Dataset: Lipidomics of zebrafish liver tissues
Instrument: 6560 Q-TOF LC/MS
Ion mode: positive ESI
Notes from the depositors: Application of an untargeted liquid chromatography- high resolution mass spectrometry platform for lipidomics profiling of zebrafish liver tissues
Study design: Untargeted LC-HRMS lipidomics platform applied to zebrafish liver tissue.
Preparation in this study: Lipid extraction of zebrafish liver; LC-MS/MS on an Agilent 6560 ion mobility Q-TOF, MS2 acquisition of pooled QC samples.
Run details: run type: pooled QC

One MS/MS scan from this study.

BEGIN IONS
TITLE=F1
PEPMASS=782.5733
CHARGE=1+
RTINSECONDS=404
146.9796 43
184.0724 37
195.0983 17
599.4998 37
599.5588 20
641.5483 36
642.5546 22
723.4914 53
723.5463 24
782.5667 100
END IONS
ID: Best ion formula, uncertain: C42H82NNaO8P+. Class: Glycerophospholipids. Estimated probability 0.77.
Peak formulas, by exact mass: m/z 782.5667 C42H82NNaO8P+ (precursor) | m/z 723.4914 C39H73NaO8P+ loss of C3H9N | m/z 641.5483 C40H74NaO4+ loss of C2H8NO4P | m/z 599.5588 C37H75O5+ loss of C5H7NNaO3P | m/z 195.0983 C9H16NaO3+
